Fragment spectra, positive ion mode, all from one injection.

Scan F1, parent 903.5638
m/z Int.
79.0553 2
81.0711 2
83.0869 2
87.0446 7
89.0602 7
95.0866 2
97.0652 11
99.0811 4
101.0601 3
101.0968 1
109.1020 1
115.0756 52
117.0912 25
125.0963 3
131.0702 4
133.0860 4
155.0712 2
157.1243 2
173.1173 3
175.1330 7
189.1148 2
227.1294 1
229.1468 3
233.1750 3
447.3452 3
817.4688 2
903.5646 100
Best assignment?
[M+Na]+ of C45H84O16; a weak lead is CCCCCCCCCc1ccc(OCCOCCOCCOCCOCCOCCOCCOCCOCCOCCOCCOCCOCCOCCOCCO)cc1 or something close to it. This ion alone may not settle the call. (p = 0.51). Retention 5.4 min.
Annotated peaks: m/z 87.0446 C4H7O2+ | m/z 89.0602 C4H9O2+ | m/z 97.0652 C6H9O+ | m/z 99.0811 C6H11O+ | m/z 101.0601 C5H9O2+ | m/z 115.0756 C6H11O2+ | m/z 117.0912 C6H13O2+ | m/z 125.0963 C8H13O+ | m/z 131.0702 C6H11O3+ | m/z 173.1173 C9H17O3+ | m/z 175.1330 C9H19O3+ | m/z 233.1750 C12H25O4+ | m/z 903.5646 C45H84NaO16+ precursor

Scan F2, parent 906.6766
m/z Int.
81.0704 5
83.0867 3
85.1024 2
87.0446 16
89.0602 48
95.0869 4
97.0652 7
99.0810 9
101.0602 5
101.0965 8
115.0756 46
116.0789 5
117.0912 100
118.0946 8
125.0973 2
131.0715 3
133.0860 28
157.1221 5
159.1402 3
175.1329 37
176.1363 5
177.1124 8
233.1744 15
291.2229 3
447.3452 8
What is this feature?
[M+NH4]+ of C45H92O16, probably CC(O)COC(C)COC(C)COC(C)COC(C)COC(C)COC(C)COC(C)COC(C)COC(C)COC(C)COC(C)COC(C)COC(C)COC(C)CO. Likely class: Organooxygen compounds. (p = 0.74). Retention 5.4 min.
Annotated peaks: m/z 81.0704 C6H9+ | m/z 87.0446 C4H7O2+ | m/z 89.0602 C4H9O2+ (*COC(C)CO) | m/z 97.0652 C6H9O+ | m/z 99.0810 C6H11O+ | m/z 101.0602 C5H9O2+ | m/z 101.0965 C6H13O+ | m/z 115.0756 C6H11O2+ | m/z 117.0912 C6H13O2+ | m/z 157.1221 C9H17O2+ | m/z 175.1329 C9H19O3+ | m/z 177.1124 C8H17O4+ | m/z 233.1744 C12H25O4+ | m/z 447.3452 C28H47O4+
Chance of each structure for C45H92O16 [M+NH4]+: CC(O)COC(C)COC(C)COC(C)COC(C)COC(C)COC(C)COC(C)COC(C)COC(C)COC(C)COC(C)COC(C)COC(C)COC(C)CO: 0.74 | not listed: 0.26

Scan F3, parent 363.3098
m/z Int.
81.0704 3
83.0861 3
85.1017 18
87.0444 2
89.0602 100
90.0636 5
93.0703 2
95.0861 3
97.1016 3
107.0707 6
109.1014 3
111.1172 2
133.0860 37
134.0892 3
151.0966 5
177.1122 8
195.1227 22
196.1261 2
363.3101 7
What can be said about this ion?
[M+H]+ of C20H42O5; a weak lead is 3,6,9,12-Tetraoxatetracosan-1-ol, CCCCCCCCCCCCOCCOCCOCCOCCO or something close to it. (p = 0.58). Retention 5.4 min.
Annotated peaks: m/z 85.1017 C6H13+ | m/z 107.0707 C4H11O3+ | m/z 151.0966 C6H15O4+ | m/z 195.1227 C8H19O5+ | m/z 363.3101 C20H43O5+ precursor
Chance of each structure for C20H42O5 [M+H]+: 3,6,9,12-Tetraoxatetracosan-1-ol, CCCCCCCCCCCCOCCOCCOCCOCCO: 0.30 | 2-[2-[2-[2-(3-methylundecoxy)ethoxy]ethoxy]ethoxy]ethanol, CCCCCCCCC(C)CCOCCOCCOCCOCCO: 0.03 | not listed: 0.67

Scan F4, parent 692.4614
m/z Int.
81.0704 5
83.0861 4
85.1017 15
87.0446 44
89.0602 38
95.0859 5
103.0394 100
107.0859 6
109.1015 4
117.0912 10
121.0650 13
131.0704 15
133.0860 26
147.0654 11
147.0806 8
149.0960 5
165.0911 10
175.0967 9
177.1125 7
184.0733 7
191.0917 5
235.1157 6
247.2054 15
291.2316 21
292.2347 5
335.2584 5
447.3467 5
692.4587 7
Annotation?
[M+NH4]+ of C35H62O12; a weak lead is CCCCCCCCCc1ccc(OCCOCCOCCOCCOCCOCCOCCOCCOCCOCC(=O)O)cc1 or something close to it. (p = 0.52). Retention 5.4 min.
Annotated peaks: m/z 81.0704 C6H9+ | m/z 83.0861 C6H11+ | m/z 85.1017 C6H13+ | m/z 87.0446 C4H7O2+ | m/z 89.0602 C4H9O2+ | m/z 95.0859 C7H11+ | m/z 103.0394 C4H7O3+ | m/z 107.0859 C8H11+ | m/z 109.1015 C8H13+ | m/z 117.0912 C6H13O2+ | m/z 121.0650 C8H9O+ | m/z 131.0704 C6H11O3+ | m/z 147.0654 C6H11O4+ | m/z 147.0806 C10H11O+ | m/z 149.0960 C10H13O+ | m/z 165.0911 C10H13O2+ | m/z 175.0967 C8H15O4+ | m/z 177.1125 C8H17O4+ | m/z 191.0917 C8H15O5+ | m/z 247.2054 C17H27O+ | m/z 291.2316 C19H31O2+ | m/z 335.2584 C21H35O3+ | m/z 692.4587 C35H66NO12+ precursor
Chance of each structure for C35H62O12 [M+NH4]+: CCCCCCCCCc1ccc(OCCOCCOCCOCCOCCOCCOCCOCCOCCOCC(=O)O)cc1: 0.27 | CCC(C)CCC(CC)c1ccc(OCCOCCOCCOCCOCCOCCOCCOCCOCCOCC(=O)O)cc1: 0.03 | not listed: 0.70

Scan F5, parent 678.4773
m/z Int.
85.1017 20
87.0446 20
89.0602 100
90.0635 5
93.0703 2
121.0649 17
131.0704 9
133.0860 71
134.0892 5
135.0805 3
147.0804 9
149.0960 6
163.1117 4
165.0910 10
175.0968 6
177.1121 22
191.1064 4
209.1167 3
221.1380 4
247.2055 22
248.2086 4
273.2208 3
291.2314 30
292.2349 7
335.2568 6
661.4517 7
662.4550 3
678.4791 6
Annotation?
[M+NH4]+ of C35H64O11; a weak lead is CCCCCCCCCc1ccc(OCCOCCOCCOCCOCCOCCOCCOCCOCCOCCO)cc1 or something close to it. (p = 0.52). Retention 5.4 min.
Annotated peaks: m/z 85.1017 C6H13+ | m/z 87.0446 C4H7O2+ | m/z 89.0602 C4H9O2+ | m/z 121.0649 C8H9O+ | m/z 131.0704 C6H11O3+ | m/z 147.0804 C10H11O+ | m/z 149.0960 C10H13O+ | m/z 165.0910 C10H13O2+ | m/z 175.0968 C8H15O4+ | m/z 177.1121 C8H17O4+ | m/z 247.2055 C17H27O+ | m/z 291.2314 C19H31O2+ | m/z 335.2568 C21H35O3+ | m/z 661.4517 C35H65O11+ (NH3 lost) | m/z 678.4791 C35H68NO11+ precursor
Chance of each structure for C35H64O11 [M+NH4]+: CCCCCCCCCc1ccc(OCCOCCOCCOCCOCCOCCOCCOCCOCCOCCO)cc1: 0.18 | CCCCCCC(C)(C)c1ccc(OCCOCCOCCOCCOCCOCCOCCOCCOCCOCCO)cc1: 0.14 | CC(C)CC(C)CC(C)c1ccc(OCCOCCOCCOCCOCCOCCOCCOCCOCCOCCO)cc1: 0.06 | not listed: 0.62

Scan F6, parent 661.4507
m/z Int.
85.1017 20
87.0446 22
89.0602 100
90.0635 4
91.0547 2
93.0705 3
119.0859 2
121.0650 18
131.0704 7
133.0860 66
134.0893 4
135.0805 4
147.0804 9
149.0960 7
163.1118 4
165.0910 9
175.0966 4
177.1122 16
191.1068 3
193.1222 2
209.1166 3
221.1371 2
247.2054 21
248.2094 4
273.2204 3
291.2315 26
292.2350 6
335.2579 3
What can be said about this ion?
[M+H]+ of C35H64O11; a weak lead is CCCCCCCCCc1ccc(OCCOCCOCCOCCOCCOCCOCCOCCOCCOCCO)cc1 or something close to it. (p = 0.52). Retention 5.4 min.
Annotated peaks: m/z 85.1017 C6H13+ | m/z 87.0446 C4H7O2+ | m/z 89.0602 C4H9O2+ | m/z 121.0650 C8H9O+ | m/z 131.0704 C6H11O3+ | m/z 135.0805 C9H11O+ | m/z 147.0804 C10H11O+ | m/z 149.0960 C10H13O+ | m/z 165.0910 C10H13O2+ | m/z 175.0966 C8H15O4+ | m/z 177.1122 C8H17O4+ | m/z 247.2054 C17H27O+ | m/z 291.2315 C19H31O2+
Chance of each structure for C35H64O11 [M+H]+: CCCCCCCCCc1ccc(OCCOCCOCCOCCOCCOCCOCCOCCOCCOCCO)cc1: 0.28 | CC(C)C(C)CC(C)(C)c1ccc(OCCOCCOCCOCCOCCOCCOCCOCCOCCOCCO)cc1: 0.07 | CCCCCCC(C)(C)c1ccc(OCCOCCOCCOCCOCCOCCOCCOCCOCCOCCO)cc1: 0.03 | CCC(C)CCC(CC)c1ccc(OCCOCCOCCOCCOCCOCCOCCOCCOCCOCCO)cc1: 0.03 | CC(C)CCCCCCc1ccc(OCCOCCOCCOCCOCCOCCOCCOCCOCCOCCO)cc1: 0.03 | not listed: 0.56

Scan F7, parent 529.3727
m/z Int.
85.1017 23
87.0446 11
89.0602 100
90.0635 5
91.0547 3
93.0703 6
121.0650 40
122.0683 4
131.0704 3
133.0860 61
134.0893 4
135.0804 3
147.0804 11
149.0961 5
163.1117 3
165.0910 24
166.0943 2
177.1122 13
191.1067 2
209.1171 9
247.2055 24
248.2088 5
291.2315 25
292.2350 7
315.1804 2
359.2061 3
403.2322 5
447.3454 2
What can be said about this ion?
Likely formula C29H52O8 ([M+H]+, ion C29H53O8+). (p = 0.99). Retention 5.4 min.
Annotated peaks: m/z 85.1017 C6H13+ | m/z 87.0446 C4H7O2+ | m/z 93.0703 C7H9+ | m/z 121.0650 C8H9O+ | m/z 147.0804 C10H11O+ | m/z 149.0961 C10H13O+ | m/z 165.0910 C10H13O2+ | m/z 209.1171 C12H17O3+ | m/z 247.2055 C17H27O+ | m/z 291.2315 C19H31O2+ | m/z 403.2322 C20H35O8+
Chance of each structure for C29H52O8 [M+H]+: CCCCCCCCCc1ccc(OCCOCCOCCOCCOCCOCCOCCO)cc1: 0.22 | CCCCCCC(C)(C)c1ccc(OCCOCCOCCOCCOCCOCCOCCO)cc1: 0.15 | not listed: 0.63

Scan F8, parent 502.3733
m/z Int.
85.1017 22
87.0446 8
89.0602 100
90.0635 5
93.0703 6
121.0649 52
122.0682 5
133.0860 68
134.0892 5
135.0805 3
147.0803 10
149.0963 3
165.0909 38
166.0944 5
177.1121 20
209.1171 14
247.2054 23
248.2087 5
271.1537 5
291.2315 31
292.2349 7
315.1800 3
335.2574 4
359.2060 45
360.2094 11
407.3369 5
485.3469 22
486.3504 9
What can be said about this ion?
[M+NH4]+ of C27H48O7; a weak lead is CCCCCCCCCc1ccc(OCCOCCOCCOCCOCCOCCO)cc1 or something close to it. (p = 0.51). Retention 5.4 min.
Annotated peaks: m/z 85.1017 C6H13+ | m/z 87.0446 C4H7O2+ | m/z 93.0703 C7H9+ | m/z 121.0649 C8H9O+ | m/z 147.0803 C10H11O+ | m/z 165.0909 C10H13O2+ | m/z 209.1171 C12H17O3+ | m/z 247.2054 C17H27O+ | m/z 271.1537 C14H23O5+ | m/z 359.2060 C18H31O7+ | m/z 407.3369 C22H47O6+ (C5H5NO lost) | m/z 485.3469 C27H49O7+ (NH3 lost)
Chance of each structure for C27H48O7 [M+NH4]+: CCCCCCC(C)(C)c1ccc(OCCOCCOCCOCCOCCOCCO)cc1: 0.21 | CCCCCCCCCc1ccc(OCCOCCOCCOCCOCCOCCO)cc1: 0.14 | not listed: 0.65

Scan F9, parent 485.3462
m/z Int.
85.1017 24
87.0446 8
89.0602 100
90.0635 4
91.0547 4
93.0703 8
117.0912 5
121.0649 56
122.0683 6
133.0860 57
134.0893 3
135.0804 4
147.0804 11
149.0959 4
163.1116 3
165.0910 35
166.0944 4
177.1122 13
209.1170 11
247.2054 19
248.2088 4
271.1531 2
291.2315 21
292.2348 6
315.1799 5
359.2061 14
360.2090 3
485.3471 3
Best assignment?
[M+H]+ of C27H48O7; a weak lead is CCCCCCCCCc1ccc(OCCOCCOCCOCCOCCOCCO)cc1 or something close to it. (p = 0.51). Retention 5.4 min.
Annotated peaks: m/z 85.1017 C6H13+ | m/z 87.0446 C4H7O2+ | m/z 93.0703 C7H9+ | m/z 117.0912 C6H13O2+ | m/z 121.0649 C8H9O+ | m/z 147.0804 C10H11O+ | m/z 165.0910 C10H13O2+ | m/z 209.1170 C12H17O3+ | m/z 247.2054 C17H27O+ | m/z 291.2315 C19H31O2+ | m/z 315.1799 C16H27O6+ | m/z 359.2061 C18H31O7+ | m/z 485.3471 C27H49O7+ precursor
Chance of each structure for C27H48O7 [M+H]+: CCCCCCCCCc1ccc(OCCOCCOCCOCCOCCOCCO)cc1: 0.12 | CCCCCCC(C)(C)c1ccc(OCCOCCOCCOCCOCCOCCO)cc1: 0.12 | not listed: 0.76

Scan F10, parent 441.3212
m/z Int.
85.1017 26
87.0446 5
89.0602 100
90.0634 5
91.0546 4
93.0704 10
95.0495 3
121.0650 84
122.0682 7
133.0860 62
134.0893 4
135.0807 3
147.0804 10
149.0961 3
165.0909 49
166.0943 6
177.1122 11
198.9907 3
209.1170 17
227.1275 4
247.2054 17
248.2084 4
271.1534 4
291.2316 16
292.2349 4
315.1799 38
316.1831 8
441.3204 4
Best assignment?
[M+H]+ of C25H44O6; a weak lead is CCCCCCCCCc1ccc(OCCOCCOCCOCCOCCO)cc1 or something close to it. Likely class: Benzene and substituted derivatives. (p = 0.51). Retention 5.5 min.
Annotated peaks: m/z 85.1017 C6H13+ | m/z 87.0446 C4H7O2+ | m/z 91.0546 C7H7+ | m/z 93.0704 C7H9+ | m/z 121.0650 C8H9O+ | m/z 147.0804 C10H11O+ | m/z 165.0909 C10H13O2+ | m/z 209.1170 C12H17O3+ | m/z 247.2054 C17H27O+ | m/z 271.1534 C14H23O5+ | m/z 291.2316 C19H31O2+ | m/z 315.1799 C16H27O6+ | m/z 441.3204 C25H45O6+ precursor
Chance of each structure for C25H44O6 [M+H]+: CCCCCCC(C)(C)c1ccc(OCCOCCOCCOCCOCCO)cc1: 0.23 | CCCCCCCCCc1ccc(OCCOCCOCCOCCOCCO)cc1: 0.22 | not listed: 0.55

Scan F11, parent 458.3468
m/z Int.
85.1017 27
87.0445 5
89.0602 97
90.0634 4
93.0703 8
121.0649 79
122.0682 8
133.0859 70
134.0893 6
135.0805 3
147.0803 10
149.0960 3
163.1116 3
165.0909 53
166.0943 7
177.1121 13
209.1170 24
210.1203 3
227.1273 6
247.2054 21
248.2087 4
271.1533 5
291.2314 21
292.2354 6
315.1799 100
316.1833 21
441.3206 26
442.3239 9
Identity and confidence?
[M+NH4]+ of C25H44O6; a weak lead is CCCCCCCCCc1ccc(OCCOCCOCCOCCOCCO)cc1 or something close to it. Likely class: Benzene and substituted derivatives. (p = 0.51). Retention 5.5 min.
Annotated peaks: m/z 85.1017 C6H13+ | m/z 87.0445 C4H7O2+ | m/z 93.0703 C7H9+ | m/z 121.0649 C8H9O+ | m/z 147.0803 C10H11O+ | m/z 165.0909 C10H13O2+ | m/z 209.1170 C12H17O3+ | m/z 227.1273 C12H19O4+ | m/z 247.2054 C17H27O+ | m/z 271.1533 C14H23O5+ | m/z 315.1799 C16H27O6+ | m/z 441.3206 C25H45O6+ (NH3 lost)
Chance of each structure for C25H44O6 [M+NH4]+: CCCCCCC(C)(C)c1ccc(OCCOCCOCCOCCOCCO)cc1: 0.28 | CCCCCCCCCc1ccc(OCCOCCOCCOCCOCCO)cc1: 0.14 | not listed: 0.58

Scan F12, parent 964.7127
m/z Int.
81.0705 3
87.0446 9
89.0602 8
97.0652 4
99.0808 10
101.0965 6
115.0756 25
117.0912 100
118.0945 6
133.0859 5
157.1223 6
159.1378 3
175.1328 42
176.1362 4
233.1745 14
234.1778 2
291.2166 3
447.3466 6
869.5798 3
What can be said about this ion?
[M+NH4]+ of C48H98O17, probably CC(O)COC(C)COC(C)COC(C)COC(C)COC(C)COC(C)COC(C)COC(C)COC(C)COC(C)COC(C)COC(C)COC(C)COC(C)COC(C)CO. (p = 0.74). Retention 5.5 min.
Annotated peaks: m/z 87.0446 C4H7O2+ | m/z 89.0602 C4H9O2+ (*COC(C)CO) | m/z 97.0652 C6H9O+ | m/z 99.0808 C6H11O+ | m/z 101.0965 C6H13O+ | m/z 115.0756 C6H11O2+ | m/z 117.0912 C6H13O2+ | m/z 157.1223 C9H17O2+ | m/z 175.1328 C9H19O3+ | m/z 233.1745 C12H25O4+ | m/z 447.3466 C28H47O4+
Chance of each structure for C48H98O17 [M+NH4]+: CC(O)COC(C)COC(C)COC(C)COC(C)COC(C)COC(C)COC(C)COC(C)COC(C)COC(C)COC(C)COC(C)COC(C)COC(C)COC(C)CO: 0.74 | not listed: 0.26

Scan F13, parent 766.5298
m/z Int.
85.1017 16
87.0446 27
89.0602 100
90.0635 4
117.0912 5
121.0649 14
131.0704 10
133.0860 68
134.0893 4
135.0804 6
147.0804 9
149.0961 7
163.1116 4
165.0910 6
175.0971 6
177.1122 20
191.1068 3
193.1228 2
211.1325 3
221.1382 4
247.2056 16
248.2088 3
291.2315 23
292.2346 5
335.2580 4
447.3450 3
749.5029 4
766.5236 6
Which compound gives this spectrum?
[M+NH4]+ of C39H72O13; a weak lead is CCCCCCCCCc1ccc(OCCOCCOCCOCCOCCOCCOCCOCCOCCOCCOCCOCCO)cc1 or something close to it. (p = 0.52). Retention 5.5 min.
Annotated peaks: m/z 85.1017 C6H13+ | m/z 87.0446 C4H7O2+ | m/z 89.0602 C4H9O2+ | m/z 117.0912 C6H13O2+ | m/z 121.0649 C8H9O+ | m/z 131.0704 C6H11O3+ | m/z 135.0804 C9H11O+ | m/z 147.0804 C10H11O+ | m/z 149.0961 C10H13O+ | m/z 163.1116 C11H15O+ | m/z 165.0910 C10H13O2+ | m/z 175.0971 C8H15O4+ | m/z 177.1122 C8H17O4+ | m/z 247.2056 C17H27O+ | m/z 291.2315 C19H31O2+ | m/z 335.2580 C21H35O3+ | m/z 766.5236 C39H76NO13+ precursor
Chance of each structure for C39H72O13 [M+NH4]+: CCCCCCCCCc1ccc(OCCOCCOCCOCCOCCOCCOCCOCCOCCOCCOCCOCCO)cc1: 0.33 | CCCCCCC(C)(C)c1ccc(OCCOCCOCCOCCOCCOCCOCCOCCOCCOCCOCCOCCO)cc1: 0.04 | not listed: 0.63

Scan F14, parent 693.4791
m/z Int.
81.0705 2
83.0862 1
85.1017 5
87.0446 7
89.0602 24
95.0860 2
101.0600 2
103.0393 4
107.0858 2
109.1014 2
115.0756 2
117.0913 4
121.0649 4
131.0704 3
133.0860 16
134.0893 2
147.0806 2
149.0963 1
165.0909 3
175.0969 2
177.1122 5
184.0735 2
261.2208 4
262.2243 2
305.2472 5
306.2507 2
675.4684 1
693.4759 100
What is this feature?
Ion formula probably C34H70NaO12+. This ion alone may not settle the call. (p = 0.57). Retention 5.5 min.
Annotated peaks: m/z 81.0705 C6H9+ | m/z 83.0862 C6H11+ | m/z 85.1017 C6H13+ | m/z 87.0446 C4H7O2+ | m/z 89.0602 C4H9O2+ | m/z 95.0860 C7H11+ | m/z 101.0600 C5H9O2+ | m/z 103.0393 C4H7O3+ | m/z 107.0858 C8H11+ | m/z 109.1014 C8H13+ | m/z 115.0756 C6H11O2+ | m/z 117.0913 C6H13O2+ | m/z 121.0649 C8H9O+ | m/z 131.0704 C6H11O3+ | m/z 147.0806 C10H11O+ | m/z 149.0963 C10H13O+ | m/z 165.0909 C10H13O2+ | m/z 175.0969 C8H15O4+ | m/z 177.1122 C8H17O4+ | m/z 261.2208 C18H29O+ | m/z 305.2472 C20H33O2+ | m/z 675.4684 C34H68NaO11+ (H2O lost) | m/z 693.4759 C34H70NaO12+ precursor

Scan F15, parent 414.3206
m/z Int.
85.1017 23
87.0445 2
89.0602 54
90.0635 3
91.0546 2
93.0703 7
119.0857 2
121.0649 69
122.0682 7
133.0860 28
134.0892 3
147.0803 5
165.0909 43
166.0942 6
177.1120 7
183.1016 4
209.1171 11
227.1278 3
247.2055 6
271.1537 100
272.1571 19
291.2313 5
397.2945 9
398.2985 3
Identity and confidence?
[M+NH4]+ of C23H40O5; a weak lead is nonoxynol 4, CCCCCCCCCc1ccc(OCCOCCOCCOCCO)cc1 or something close to it. (p = 0.51). Retention 5.5 min.
Annotated peaks: m/z 85.1017 C6H13+ | m/z 93.0703 C7H9+ | m/z 121.0649 C8H9O+ | m/z 147.0803 C10H11O+ | m/z 165.0909 C10H13O2+ | m/z 183.1016 C10H15O3+ | m/z 209.1171 C12H17O3+ | m/z 271.1537 C14H23O5+ | m/z 397.2945 C23H41O5+ (NH3 lost)
Chance of each structure for C23H40O5 [M+NH4]+: CCCCCCC(C)(C)c1ccc(OCCOCCOCCOCCO)cc1: 0.30 | nonoxynol 4, CCCCCCCCCc1ccc(OCCOCCOCCOCCO)cc1: 0.19 | not listed: 0.51

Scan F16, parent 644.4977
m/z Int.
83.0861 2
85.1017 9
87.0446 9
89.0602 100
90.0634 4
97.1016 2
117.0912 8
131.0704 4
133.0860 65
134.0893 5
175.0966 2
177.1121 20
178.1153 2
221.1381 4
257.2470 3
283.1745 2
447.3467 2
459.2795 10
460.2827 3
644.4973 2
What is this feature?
Likely formula C32H66O11 ([M+NH4]+, ion C32H70NO11+). Likely class: Organooxygen compounds. (p = 0.88). Retention 5.5 min.
Annotated peaks: m/z 85.1017 C6H13+ | m/z 87.0446 C4H7O2+ | m/z 89.0602 C4H9O2+ | m/z 117.0912 C6H13O2+ | m/z 177.1121 C8H17O4+ | m/z 459.2795 C20H43O11+ | m/z 644.4973 C32H70NO11+ precursor
Chance of each structure for C32H66O11 [M+NH4]+: CCCCCCCCCCCCOCCOCCOCCOCCOCCOCCOCCOCCOCCOCCO: 0.37 | CC(C)CC(C)CC(CC(C)C)OCCOCCOCCOCCOCCOCCOCCOCCOCCOCCO: 0.06 | CCCCCCCCCCC(C)OCCOCCOCCOCCOCCOCCOCCOCCOCCOCCO (in silico): 0.04 | not listed: 0.53

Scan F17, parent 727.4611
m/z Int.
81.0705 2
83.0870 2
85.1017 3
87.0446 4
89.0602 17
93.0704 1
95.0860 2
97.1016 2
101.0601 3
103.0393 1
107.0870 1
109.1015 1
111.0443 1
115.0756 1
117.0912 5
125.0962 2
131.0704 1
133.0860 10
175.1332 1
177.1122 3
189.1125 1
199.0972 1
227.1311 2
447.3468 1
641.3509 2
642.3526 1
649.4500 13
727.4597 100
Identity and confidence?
[M+Na]+ of C37H68O12; a weak lead is CCCCCCCCCc1ccc(OCCOCCOCCOCCOCCOCCOCCOCCOCCOCCOCCO)cc1 or something close to it. This ion alone may not settle the call. (p = 0.51). Retention 5.5 min.
Annotated peaks: m/z 81.0705 C6H9+ | m/z 85.1017 C6H13+ | m/z 87.0446 C4H7O2+ | m/z 89.0602 C4H9O2+ | m/z 93.0704 C7H9+ | m/z 95.0860 C7H11+ | m/z 97.1016 C7H13+ | m/z 101.0601 C5H9O2+ | m/z 103.0393 C4H7O3+ | m/z 109.1015 C8H13+ | m/z 111.0443 C6H7O2+ | m/z 115.0756 C6H11O2+ | m/z 117.0912 C6H13O2+ | m/z 125.0962 C8H13O+ | m/z 131.0704 C6H11O3+ | m/z 175.1332 C9H19O3+ | m/z 177.1122 C8H17O4+ | m/z 189.1125 C9H17O4+ | m/z 199.0972 C10H15O4+ | m/z 641.3509 C31H54NaO12+ (C6H14 lost) | m/z 727.4597 C37H68NaO12+ precursor

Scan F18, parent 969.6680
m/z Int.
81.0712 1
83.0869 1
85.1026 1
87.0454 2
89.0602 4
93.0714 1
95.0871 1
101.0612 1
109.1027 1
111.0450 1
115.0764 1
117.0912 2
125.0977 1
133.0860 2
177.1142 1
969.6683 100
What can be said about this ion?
[M+Na]+ of C48H98O17, probably CC(O)COC(C)COC(C)COC(C)COC(C)COC(C)COC(C)COC(C)COC(C)COC(C)COC(C)COC(C)COC(C)COC(C)COC(C)COC(C)CO. This ion alone may not settle the call. (p = 0.71). Retention 5.5 min.
Annotated peaks: m/z 89.0602 C4H9O2+ (*COC(C)CO) | m/z 111.0450 C6H7O2+ | m/z 115.0764 C6H11O2+ | m/z 117.0912 C6H13O2+ | m/z 969.6683 C48H98NaO17+ precursor

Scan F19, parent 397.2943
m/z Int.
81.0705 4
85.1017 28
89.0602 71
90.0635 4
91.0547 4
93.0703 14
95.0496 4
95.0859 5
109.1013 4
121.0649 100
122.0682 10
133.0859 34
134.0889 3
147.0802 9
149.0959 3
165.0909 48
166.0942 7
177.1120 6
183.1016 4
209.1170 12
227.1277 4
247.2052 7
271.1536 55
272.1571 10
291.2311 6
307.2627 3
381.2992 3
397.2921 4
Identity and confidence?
[M+H]+ of C23H40O5; a weak lead is nonoxynol 4, CCCCCCCCCc1ccc(OCCOCCOCCOCCO)cc1 or something close to it. (p = 0.51). Retention 5.5 min.
Annotated peaks: m/z 81.0705 C6H9+ | m/z 85.1017 C6H13+ | m/z 93.0703 C7H9+ | m/z 95.0496 C6H7O+ | m/z 95.0859 C7H11+ | m/z 121.0649 C8H9O+ | m/z 147.0802 C10H11O+ | m/z 165.0909 C10H13O2+ | m/z 183.1016 C10H15O3+ | m/z 209.1170 C12H17O3+ | m/z 247.2052 C17H27O+ | m/z 271.1536 C14H23O5+ | m/z 291.2311 C19H31O2+ | m/z 397.2921 C23H41O5+ precursor
Chance of each structure for C23H40O5 [M+H]+: CCCCCCC(C)(C)c1ccc(OCCOCCOCCOCCO)cc1: 0.25 | nonoxynol 4, CCCCCCCCCc1ccc(OCCOCCOCCOCCO)cc1: 0.19 | not listed: 0.56

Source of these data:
Organism: Homo sapiens
Mass spectrometer: Q Exactive
Preparation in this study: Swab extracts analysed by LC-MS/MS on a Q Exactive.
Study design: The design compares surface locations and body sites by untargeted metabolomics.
Material: skin swab
Area: right
Title: MS Human habitat Group 3
Keywords: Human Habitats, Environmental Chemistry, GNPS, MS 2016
